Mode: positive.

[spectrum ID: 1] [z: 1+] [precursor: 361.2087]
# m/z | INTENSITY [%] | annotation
56.0500 | 6 | C3H6N+
70.0655 | 13 | C4H8N+
72.0811 | 67 | C4H10N+
74.0604 | 85 | C3H8NO+
83.0606 | 10 | C4H7N2+
84.0446 | 27 | C4H6NO+
84.0809 | 13 | C5H10N+
86.0966 | 100 | C5H12N+
101.0711 | 10 | C4H9N2O+
102.0552 | 7 | C4H8NO2+
110.0714 | 11 | C5H8N3+
119.0820 | 46 | C4H11N2O2+
120.0812 | 8 | C8H10N+
122.0716 | 7 | C6H8N3+
129.1026 | 7 | C6H13N2O+
130.0869 | 7 | C6H12NO2+
132.1024 | 48 | C6H14NO2+
140.0714 | 17 | C7H10NO2+
147.0768 | 8 | C5H11N2O3+
147.1133 | 6 | C6H15N2O2+
159.0766 | 10 | C6H11N2O3+
167.0818 | 6 | C8H11N2O2+
184.1087 | 17 | C8H14N3O2+
185.0929 | 12 | C8H13N2O3+
187.1447 | 14 | C9H19N2O2+
195.0772 | 16 | C9H11N2O3+
212.1037 | 15 | C9H14N3O3+
213.0874 | 6 | C9H13N2O4+
214.1188 | 8 | C9H16N3O3+
215.1394 | 15 | C10H19N2O3+
230.1138 | 43 | C9H16N3O4+
231.0982 | 7 | C9H15N2O5+
233.1499 | 19 | C10H21N2O4+
243.1339 | 8 | C11H19N2O4+
283.1294 | 7 | C13H19N2O5+ (loss of C2H10N2O)
343.1981 | 14 | C15H27N4O5+ (loss of H2O)
$$$$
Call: [M+H]+ of C15H28N4O6; a weak lead is Gln-Thr-Leu, CC(C)CC(NC(=O)C(NC(=O)C(N)CCC(N)=O)C(C)O)C(=O)O or something close to it. It comes off at 1.0 min.
Ranked candidates for C15H28N4O6 [M+H]+: Gln-Thr-Leu, CC(C)CC(NC(=O)C(NC(=O)C(N)CCC(N)=O)C(C)O)C(=O)O: 0.30 | Gln-Thr-Ile, CCC(C)C(NC(=O)C(NC(=O)C(N)CCC(N)=O)C(C)O)C(=O)O: 0.11 | none of these: 0.59

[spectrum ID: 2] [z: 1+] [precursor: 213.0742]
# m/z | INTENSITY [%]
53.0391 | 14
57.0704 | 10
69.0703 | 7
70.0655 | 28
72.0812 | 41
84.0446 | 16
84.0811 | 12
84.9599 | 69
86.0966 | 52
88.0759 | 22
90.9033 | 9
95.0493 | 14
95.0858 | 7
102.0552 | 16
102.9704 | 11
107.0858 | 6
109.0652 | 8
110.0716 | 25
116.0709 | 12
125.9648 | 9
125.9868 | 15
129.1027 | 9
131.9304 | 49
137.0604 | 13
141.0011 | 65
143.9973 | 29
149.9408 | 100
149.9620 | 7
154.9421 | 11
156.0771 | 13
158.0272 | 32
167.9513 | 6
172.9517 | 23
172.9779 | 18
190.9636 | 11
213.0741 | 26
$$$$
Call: Ion formula probably C6H14KN4O2+. The call may need more than this one scan. Much of the strong signal is not assigned to this ion. It comes off at 1.0 min.

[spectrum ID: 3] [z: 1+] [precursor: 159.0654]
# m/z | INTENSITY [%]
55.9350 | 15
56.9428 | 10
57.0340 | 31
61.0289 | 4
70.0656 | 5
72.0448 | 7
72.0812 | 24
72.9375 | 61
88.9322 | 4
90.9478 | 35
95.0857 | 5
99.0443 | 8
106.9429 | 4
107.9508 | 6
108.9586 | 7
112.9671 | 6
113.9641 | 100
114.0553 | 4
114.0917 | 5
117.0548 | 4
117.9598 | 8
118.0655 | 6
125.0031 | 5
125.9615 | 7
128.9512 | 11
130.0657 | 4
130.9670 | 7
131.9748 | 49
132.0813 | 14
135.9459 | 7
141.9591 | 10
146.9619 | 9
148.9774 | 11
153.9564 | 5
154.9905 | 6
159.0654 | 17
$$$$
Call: Composition C7H11O4+; not identified further. This scan alone may not settle the call. Much of the strong signal is not assigned to this ion. It comes off at 1.0 min.

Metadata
Species: Mus musculus
Acquired on: Q-Exactive
Material: feces
Genotype: Apoe knockout
Project: ApoEKO IHC mousegut
Accession: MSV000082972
